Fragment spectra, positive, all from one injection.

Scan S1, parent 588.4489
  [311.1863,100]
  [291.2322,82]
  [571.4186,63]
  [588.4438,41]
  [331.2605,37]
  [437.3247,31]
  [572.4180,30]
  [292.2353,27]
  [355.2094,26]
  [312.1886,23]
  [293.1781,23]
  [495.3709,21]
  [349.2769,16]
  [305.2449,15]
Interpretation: Best ion formula, uncertain: C32H62NO8+. RT 29.0 min.
Peak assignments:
  588.4438 precursor
  572.4180 C31H58NO8+ (CH4 lost)
  571.4186 C32H59O8+ (NH3 lost)
  495.3709 C29H51O6+ (C3H11NO2 lost)
  305.2449 C20H33O2+
  291.2322 C19H31O2+

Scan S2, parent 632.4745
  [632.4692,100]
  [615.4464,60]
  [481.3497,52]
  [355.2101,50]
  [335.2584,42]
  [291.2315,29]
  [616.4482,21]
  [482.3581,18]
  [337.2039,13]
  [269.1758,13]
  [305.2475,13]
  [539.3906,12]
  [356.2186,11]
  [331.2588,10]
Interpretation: Best ion formula, uncertain: C34H66NO9+. RT 28.9 min.
Peak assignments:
  632.4692 precursor
  615.4464 C34H63O9+ (NH3 lost)
  539.3906 C31H55O7+ (C3H11NO2 lost)
  335.2584 C21H35O3+
  331.2588 C22H35O2+
  305.2475 C20H33O2+
  291.2315 C19H31O2+

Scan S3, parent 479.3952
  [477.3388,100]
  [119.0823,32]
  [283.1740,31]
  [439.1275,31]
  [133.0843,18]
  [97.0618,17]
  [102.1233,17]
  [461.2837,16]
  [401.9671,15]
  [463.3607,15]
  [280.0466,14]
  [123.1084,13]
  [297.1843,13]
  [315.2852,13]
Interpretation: Best ion formula, uncertain: C26H55O7+. Another ion of the same compound would help confirm this. Some main peaks are unassigned, so the spectrum may be mixed. RT 30.5 min.

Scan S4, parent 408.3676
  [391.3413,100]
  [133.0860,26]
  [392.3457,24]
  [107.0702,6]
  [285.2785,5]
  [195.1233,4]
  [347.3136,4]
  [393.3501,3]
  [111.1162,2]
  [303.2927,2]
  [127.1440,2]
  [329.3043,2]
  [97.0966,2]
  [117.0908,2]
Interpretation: [M+NH4]+ of C22H46O5; a weak lead is 2-[2-[2-(2-tetradecoxyethoxy)ethoxy]ethoxy]ethanol, CCCCCCCCCCCCCCOCCOCCOCCOCCO or something close to it. Class: Organooxygen compounds. RT 30.6 min.
Peak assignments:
  391.3413 C22H47O5+ (NH3 lost)
  107.0702 C4H11O3+
Possible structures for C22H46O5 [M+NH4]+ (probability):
  2-[2-[2-(2-tetradecoxyethoxy)ethoxy]ethoxy]ethanol, CCCCCCCCCCCCCCOCCOCCOCCOCCO 61%
  none of these 39%

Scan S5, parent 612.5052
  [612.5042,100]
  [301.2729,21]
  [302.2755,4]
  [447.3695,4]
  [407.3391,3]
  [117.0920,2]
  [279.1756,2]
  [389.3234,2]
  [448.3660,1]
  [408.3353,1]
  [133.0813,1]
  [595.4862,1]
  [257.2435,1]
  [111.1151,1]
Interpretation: Best ion formula, uncertain: C32H70NO9+. RT 32.5 min.
Peak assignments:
  612.5042 precursor
  407.3391 C22H47O6+
  301.2729 C18H37O3+
  257.2435 C16H33O2+
  117.0920 C6H13O2+
  111.1151 C8H15+

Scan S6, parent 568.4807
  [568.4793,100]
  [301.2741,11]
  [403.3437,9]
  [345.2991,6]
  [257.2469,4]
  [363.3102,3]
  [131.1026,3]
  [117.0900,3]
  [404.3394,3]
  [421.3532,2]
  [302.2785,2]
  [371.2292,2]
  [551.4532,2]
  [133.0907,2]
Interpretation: C30H66NO8+; most likely C30H62O8 as [M+NH4]+. No structure assigned. RT 32.7 min.

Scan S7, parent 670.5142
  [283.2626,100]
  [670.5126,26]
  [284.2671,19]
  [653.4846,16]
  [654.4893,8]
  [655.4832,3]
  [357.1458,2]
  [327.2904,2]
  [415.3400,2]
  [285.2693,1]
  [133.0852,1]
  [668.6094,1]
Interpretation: [M+NH4]+ of C34H68O11; a weak lead is CCCCCCCCCCCCCCCC(=O)OCCOCCOCCOCCOCCOCCOCCOCCOCCO or something close to it. Class: Fatty Acyls. RT 31.1 min.
Peak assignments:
  670.5126 precursor
  653.4846 C34H69O11+ (NH3 lost)
  283.2626 C18H35O2+
Possible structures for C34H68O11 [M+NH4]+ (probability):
  CCCCCCCCCCCCCCCC(=O)OCCOCCOCCOCCOCCOCCOCCOCCOCCO 70%
  none of these 30%

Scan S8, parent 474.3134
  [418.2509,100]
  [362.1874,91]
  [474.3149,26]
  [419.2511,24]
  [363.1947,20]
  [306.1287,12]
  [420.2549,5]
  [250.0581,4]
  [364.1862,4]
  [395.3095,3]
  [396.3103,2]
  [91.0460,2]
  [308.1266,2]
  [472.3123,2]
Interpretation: Best ion formula, uncertain: C28H45NO3P+. RT 30.8 min.
Peak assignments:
  418.2509 C24H37NO3P+ (C4H8 lost)
  362.1874 C20H29NO3P+ (C8H16 lost)
Possible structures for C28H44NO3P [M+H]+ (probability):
  CC(C)(C)c1ccc(OP(N)(=O)Oc2ccc(C(C)(C)C)cc2C(C)(C)C)c(C(C)(C)C)c1 (in silico) 13%
  none of these 87%

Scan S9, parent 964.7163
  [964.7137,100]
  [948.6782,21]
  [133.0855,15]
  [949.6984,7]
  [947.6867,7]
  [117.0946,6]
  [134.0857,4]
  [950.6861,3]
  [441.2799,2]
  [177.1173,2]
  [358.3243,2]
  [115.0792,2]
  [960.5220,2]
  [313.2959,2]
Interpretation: Mass differences fit NH3 to 947.6867. No formula scored well. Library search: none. RT 32.4 min.

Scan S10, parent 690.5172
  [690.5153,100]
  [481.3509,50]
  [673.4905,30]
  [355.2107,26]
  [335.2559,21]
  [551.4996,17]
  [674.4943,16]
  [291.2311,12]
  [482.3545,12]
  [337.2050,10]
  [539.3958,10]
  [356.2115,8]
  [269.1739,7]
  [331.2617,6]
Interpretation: Best ion formula, uncertain: C37H72NO10+. RT 29.9 min.
Peak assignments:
  690.5153 precursor
  673.4905 C37H69O10+ (NH3 lost)
  551.4996 C35H67O4+ (C2H5NO6 lost)
  355.2107 C19H31O6+
  335.2559 C21H35O3+
  331.2617 C22H35O2+
  291.2311 C19H31O2+
  269.1739 C15H25O4+

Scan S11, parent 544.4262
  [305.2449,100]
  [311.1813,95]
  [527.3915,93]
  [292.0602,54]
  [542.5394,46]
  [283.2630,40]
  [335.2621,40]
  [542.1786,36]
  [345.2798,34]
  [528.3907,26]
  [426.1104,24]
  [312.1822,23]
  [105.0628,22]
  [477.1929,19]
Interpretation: Best ion formula, uncertain: C30H58NO7+. This scan alone may not settle the call. Some main peaks are unassigned, so the spectrum may be mixed. RT 29.0 min.

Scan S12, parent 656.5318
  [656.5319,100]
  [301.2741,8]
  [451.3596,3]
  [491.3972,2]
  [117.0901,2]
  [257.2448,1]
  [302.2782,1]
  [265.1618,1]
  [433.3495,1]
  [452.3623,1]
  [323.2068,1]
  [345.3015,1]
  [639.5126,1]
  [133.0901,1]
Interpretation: C34H74NO10+; most likely C34H70O10 as [M+NH4]+. No structure assigned. Class: Organooxygen compounds. RT 32.3 min.
Peak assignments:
  656.5319 precursor
  451.3596 C24H51O7+
  323.2068 C15H31O7+
  301.2741 C18H37O3+
  265.1618 C12H25O6+
  257.2448 C16H33O2+
  117.0901 C6H13O2+
Possible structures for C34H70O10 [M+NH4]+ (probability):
  CCCCCCCCCCCCOCCOCCOCCOCCOCCOC(C)COC(C)COC(C)COC(C)CO 7%
  CCCCCCCCCCCCOCCOCCOCCOCCOCCOCCOC(C)COC(C)COC(C)COC (in silico) 6%
  none of these 87%

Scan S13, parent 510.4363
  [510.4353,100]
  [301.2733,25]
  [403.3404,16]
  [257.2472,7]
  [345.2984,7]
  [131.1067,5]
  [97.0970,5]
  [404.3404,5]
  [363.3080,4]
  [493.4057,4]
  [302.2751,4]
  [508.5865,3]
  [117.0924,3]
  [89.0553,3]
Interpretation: C27H60NO7+; most likely C27H56O7 as [M+NH4]+. No structure assigned. RT 32.0 min.

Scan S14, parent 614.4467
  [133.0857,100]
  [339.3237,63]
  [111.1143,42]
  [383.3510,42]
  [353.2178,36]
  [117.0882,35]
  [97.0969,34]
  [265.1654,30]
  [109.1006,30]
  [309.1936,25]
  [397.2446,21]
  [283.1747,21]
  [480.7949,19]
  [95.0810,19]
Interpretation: Best ion formula, uncertain: C30H64NO11+. RT 32.2 min.
Peak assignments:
  397.2446 C18H37O9+
  353.2178 C16H33O8+
  283.1747 C12H27O7+
  133.0857 C6H13O3+
  109.1006 C8H13+

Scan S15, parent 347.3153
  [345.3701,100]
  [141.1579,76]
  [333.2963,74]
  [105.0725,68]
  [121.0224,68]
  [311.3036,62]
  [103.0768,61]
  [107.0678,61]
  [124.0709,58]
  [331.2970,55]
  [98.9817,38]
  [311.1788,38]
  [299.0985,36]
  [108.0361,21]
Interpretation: The ion is C20H43O4+. Another ion of the same compound would help confirm this. Some main peaks are unassigned, so the spectrum may be mixed. RT 30.7 min.

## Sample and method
Source: Bacillus tequilensis
Acquired on: micrOTOF-Q II
Preparation in this study: Cultivation in A1 liquid medium, ethyl acetate extraction, LC-MS on micrOTOF-Q II.
Sample: extract: ethyl acetate; material: bacterial culture extract; medium: A1 liquid medium; strain: BRB-191; method: micrOTOF-Q II
Dataset: Marine Bacteria from Sao / Brazil
Repository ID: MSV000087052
